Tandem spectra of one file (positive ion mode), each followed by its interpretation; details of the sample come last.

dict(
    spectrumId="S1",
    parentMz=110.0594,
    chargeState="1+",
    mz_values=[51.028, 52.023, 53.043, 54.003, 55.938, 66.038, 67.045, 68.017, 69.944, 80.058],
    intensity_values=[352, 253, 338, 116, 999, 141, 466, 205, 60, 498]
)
Ion formula probably C6H8NO+. Some main peaks are unassigned, so the spectrum may be mixed. Elutes at 33 s.

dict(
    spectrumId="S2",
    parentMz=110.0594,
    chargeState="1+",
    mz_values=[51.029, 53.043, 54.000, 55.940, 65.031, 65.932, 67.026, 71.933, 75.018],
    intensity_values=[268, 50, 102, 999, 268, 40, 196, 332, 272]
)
Ion formula probably C6H8NO+. Some main peaks are unassigned, so the spectrum may be mixed. Elutes at 31 s.

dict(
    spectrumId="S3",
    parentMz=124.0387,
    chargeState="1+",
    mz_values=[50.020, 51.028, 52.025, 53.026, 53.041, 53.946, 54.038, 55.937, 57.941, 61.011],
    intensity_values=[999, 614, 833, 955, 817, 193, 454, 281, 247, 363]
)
Ion formula probably C6H6NO2+. Some main peaks are unassigned, so the spectrum may be mixed. Elutes at 34 s.

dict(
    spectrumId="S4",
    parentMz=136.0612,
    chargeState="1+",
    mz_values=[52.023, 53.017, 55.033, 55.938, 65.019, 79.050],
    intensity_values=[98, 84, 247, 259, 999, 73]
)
Ion formula probably C5H6N5+. This scan alone may not settle the call. Some main peaks are unassigned, so the spectrum may be mixed. Elutes at 33 s.

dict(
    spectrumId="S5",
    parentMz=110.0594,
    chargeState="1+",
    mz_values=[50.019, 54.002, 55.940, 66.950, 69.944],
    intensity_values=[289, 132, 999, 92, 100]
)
Ion formula probably C6H8NO+. Some main peaks are unassigned, so the spectrum may be mixed. Elutes at 27 s.

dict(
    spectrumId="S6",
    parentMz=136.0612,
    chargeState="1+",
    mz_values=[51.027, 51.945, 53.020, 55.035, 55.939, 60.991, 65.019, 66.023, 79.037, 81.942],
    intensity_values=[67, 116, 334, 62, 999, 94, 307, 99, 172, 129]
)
Ion formula probably C5H6N5+. This scan alone may not settle the call. Some main peaks are unassigned, so the spectrum may be mixed. Elutes at 34 s.

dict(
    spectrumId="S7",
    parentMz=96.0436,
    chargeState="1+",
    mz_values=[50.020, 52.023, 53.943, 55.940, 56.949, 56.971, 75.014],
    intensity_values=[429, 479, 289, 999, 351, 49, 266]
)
The ion is C5H6NO+. This scan alone may not settle the call. Some main peaks are unassigned, so the spectrum may be mixed. Elutes at 29 s.

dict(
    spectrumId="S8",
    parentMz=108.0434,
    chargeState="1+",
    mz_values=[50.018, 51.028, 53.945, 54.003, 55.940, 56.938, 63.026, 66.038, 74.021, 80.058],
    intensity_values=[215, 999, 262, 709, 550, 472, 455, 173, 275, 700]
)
The ion is C6H6NO+. This scan alone may not settle the call. Some main peaks are unassigned, so the spectrum may be mixed. Elutes at 25 s.

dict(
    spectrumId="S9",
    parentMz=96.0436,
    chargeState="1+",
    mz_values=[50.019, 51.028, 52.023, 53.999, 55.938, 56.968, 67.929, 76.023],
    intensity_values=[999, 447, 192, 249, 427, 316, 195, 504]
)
The ion is C5H6NO+. This scan alone may not settle the call. Some main peaks are unassigned, so the spectrum may be mixed. Elutes at 25 s.

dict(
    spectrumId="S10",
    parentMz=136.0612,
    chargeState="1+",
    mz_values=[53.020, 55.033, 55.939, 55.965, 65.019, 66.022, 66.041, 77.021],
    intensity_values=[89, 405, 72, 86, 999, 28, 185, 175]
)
Ion formula probably C5H6N5+. This scan alone may not settle the call. Some main peaks are unassigned, so the spectrum may be mixed. Elutes at 32 s.

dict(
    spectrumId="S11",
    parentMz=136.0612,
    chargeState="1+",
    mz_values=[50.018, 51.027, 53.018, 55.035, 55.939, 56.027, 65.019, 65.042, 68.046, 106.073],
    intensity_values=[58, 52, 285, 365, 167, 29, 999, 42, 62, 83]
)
Ion formula probably C5H6N5+. This scan alone may not settle the call. Some main peaks are unassigned, so the spectrum may be mixed. Elutes at 31 s.

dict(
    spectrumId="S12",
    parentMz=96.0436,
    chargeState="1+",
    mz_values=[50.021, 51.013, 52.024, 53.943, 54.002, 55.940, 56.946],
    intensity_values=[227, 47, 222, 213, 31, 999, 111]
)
Ion formula probably C5H6NO+. This scan alone may not settle the call. Some main peaks are unassigned, so the spectrum may be mixed. Elutes at 31 s.

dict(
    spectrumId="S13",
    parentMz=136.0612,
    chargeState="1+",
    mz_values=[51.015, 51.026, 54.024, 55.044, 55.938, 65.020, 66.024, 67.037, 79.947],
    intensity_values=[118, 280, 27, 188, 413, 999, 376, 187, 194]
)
Ion formula probably C5H6N5+. Some main peaks are unassigned, so the spectrum may be mixed. Elutes at 33 s.

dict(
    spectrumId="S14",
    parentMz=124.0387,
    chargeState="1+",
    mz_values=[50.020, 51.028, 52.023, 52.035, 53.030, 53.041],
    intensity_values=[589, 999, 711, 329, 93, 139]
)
The ion is C6H6NO2+. Some main peaks are unassigned, so the spectrum may be mixed. Elutes at 32 s.

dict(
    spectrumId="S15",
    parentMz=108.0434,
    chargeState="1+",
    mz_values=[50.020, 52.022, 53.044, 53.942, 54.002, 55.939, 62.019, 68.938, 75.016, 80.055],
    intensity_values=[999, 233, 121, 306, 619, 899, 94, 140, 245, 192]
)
The ion is C6H6NO+. This scan alone may not settle the call. Some main peaks are unassigned, so the spectrum may be mixed. Elutes at 26 s.

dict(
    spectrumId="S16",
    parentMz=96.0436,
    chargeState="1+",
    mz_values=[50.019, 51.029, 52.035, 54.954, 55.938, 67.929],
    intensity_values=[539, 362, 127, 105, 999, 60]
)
The ion is C5H6NO+. This scan alone may not settle the call. Some main peaks are unassigned, so the spectrum may be mixed. Elutes at 27 s.

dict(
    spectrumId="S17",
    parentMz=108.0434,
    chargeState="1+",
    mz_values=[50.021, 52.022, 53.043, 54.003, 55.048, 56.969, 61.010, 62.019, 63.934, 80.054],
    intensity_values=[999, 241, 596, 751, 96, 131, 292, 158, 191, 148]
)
The ion is C6H6NO+. This scan alone may not settle the call. Some main peaks are unassigned, so the spectrum may be mixed. Elutes at 24 s.

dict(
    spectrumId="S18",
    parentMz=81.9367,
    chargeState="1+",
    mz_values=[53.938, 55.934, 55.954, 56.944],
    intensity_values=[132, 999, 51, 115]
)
Reads as inorganic or metal-containing ion. Estimated probability 0.80. Elutes at 8 s.

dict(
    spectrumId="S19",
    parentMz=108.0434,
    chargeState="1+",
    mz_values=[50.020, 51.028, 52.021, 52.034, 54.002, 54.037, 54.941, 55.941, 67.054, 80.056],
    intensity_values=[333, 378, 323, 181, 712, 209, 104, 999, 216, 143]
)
The ion is C6H6NO+. This scan alone may not settle the call. Some main peaks are unassigned, so the spectrum may be mixed. Elutes at 27 s.

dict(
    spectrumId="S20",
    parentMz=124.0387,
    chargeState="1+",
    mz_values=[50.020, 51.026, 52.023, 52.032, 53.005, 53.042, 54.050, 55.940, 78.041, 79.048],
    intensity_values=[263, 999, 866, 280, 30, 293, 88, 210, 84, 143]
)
The ion is C6H6NO2+. Some main peaks are unassigned, so the spectrum may be mixed. Elutes at 33 s.

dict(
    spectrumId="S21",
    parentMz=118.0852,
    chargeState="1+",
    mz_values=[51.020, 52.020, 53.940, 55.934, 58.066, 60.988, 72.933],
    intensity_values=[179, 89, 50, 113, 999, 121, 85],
    ion=["", "", "", "", "C3H8N+ loss of C2H4O2", "", ""]
)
The ion is C5H12NO2+. This scan alone may not settle the call. Estimated probability 0.97. Elutes at 3 s.

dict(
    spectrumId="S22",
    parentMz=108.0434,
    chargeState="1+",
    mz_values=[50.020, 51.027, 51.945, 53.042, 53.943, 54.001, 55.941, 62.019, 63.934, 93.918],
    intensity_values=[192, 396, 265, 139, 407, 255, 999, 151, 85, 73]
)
Ion formula probably C6H6NO+. This scan alone may not settle the call. Some main peaks are unassigned, so the spectrum may be mixed. Elutes at 29 s.

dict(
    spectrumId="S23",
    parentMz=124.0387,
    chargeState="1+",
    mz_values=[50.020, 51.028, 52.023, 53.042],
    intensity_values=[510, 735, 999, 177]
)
The ion is C6H6NO2+. Some main peaks are unassigned, so the spectrum may be mixed. Elutes at 32 s.

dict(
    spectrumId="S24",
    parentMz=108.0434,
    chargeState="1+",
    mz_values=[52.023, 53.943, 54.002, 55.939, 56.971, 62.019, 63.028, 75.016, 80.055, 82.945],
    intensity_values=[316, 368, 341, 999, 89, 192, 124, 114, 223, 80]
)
Ion formula probably C6H6NO+. This scan alone may not settle the call. Some main peaks are unassigned, so the spectrum may be mixed. Elutes at 29 s.

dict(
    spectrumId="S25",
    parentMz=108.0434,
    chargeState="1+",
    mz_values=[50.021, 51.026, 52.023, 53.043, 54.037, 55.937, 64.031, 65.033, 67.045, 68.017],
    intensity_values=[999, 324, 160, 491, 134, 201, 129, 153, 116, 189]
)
The ion is C6H6NO+. This scan alone may not settle the call. Some main peaks are unassigned, so the spectrum may be mixed. Elutes at 24 s.

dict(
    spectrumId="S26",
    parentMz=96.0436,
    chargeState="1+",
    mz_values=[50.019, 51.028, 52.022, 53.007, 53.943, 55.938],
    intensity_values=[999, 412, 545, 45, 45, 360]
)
The ion is C5H6NO+. This scan alone may not settle the call. Some main peaks are unassigned, so the spectrum may be mixed. Elutes at 26 s.

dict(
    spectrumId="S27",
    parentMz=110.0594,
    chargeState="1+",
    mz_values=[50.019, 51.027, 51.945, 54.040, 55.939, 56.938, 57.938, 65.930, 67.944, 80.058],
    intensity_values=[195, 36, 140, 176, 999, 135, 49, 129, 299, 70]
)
Ion formula probably C6H8NO+. Some main peaks are unassigned, so the spectrum may be mixed. Elutes at 28 s.

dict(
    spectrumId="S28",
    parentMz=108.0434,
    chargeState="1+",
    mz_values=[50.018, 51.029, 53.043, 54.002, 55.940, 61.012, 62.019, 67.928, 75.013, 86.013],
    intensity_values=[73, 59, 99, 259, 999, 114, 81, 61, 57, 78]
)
Ion formula probably C6H6NO+. This scan alone may not settle the call. Some main peaks are unassigned, so the spectrum may be mixed. Elutes at 28 s.

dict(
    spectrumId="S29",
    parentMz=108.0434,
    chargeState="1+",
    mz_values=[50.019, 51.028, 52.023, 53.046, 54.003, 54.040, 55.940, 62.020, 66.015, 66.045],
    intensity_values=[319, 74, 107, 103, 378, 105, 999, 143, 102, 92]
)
The ion is C6H6NO+. This scan alone may not settle the call. Some main peaks are unassigned, so the spectrum may be mixed. Elutes at 26 s.

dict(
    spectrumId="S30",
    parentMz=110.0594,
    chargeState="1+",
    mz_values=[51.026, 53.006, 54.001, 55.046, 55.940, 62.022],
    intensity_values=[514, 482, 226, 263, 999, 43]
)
Ion formula probably C6H8NO+. Some main peaks are unassigned, so the spectrum may be mixed. Elutes at 26 s.

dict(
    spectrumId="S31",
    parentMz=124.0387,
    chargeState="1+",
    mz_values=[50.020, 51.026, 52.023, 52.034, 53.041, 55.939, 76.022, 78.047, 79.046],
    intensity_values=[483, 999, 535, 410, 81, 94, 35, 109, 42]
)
The ion is C6H6NO2+. Some main peaks are unassigned, so the spectrum may be mixed. Elutes at 32 s.

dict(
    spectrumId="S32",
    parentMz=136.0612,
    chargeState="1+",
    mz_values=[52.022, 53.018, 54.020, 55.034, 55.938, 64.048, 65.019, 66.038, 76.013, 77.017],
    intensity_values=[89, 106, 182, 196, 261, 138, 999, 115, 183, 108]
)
Ion formula probably C5H6N5+. Some main peaks are unassigned, so the spectrum may be mixed. Elutes at 32 s.

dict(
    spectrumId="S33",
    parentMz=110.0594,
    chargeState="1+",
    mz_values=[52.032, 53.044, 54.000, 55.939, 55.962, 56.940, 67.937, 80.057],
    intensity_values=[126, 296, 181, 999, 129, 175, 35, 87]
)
Ion formula probably C6H8NO+. Some main peaks are unassigned, so the spectrum may be mixed. Elutes at 27 s.

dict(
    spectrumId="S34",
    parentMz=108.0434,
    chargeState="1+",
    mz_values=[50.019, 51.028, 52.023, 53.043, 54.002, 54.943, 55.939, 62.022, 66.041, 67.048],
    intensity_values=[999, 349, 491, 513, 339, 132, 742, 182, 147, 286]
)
The ion is C6H6NO+. This scan alone may not settle the call. Some main peaks are unassigned, so the spectrum may be mixed. Elutes at 25 s.

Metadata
Species: Antarctic bacteria
Instrument: Agilent QTOF
Medium: IMA
Project: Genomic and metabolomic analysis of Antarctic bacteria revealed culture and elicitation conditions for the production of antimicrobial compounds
Keywords: Metabolome, Antarctic, Bacteria
Repository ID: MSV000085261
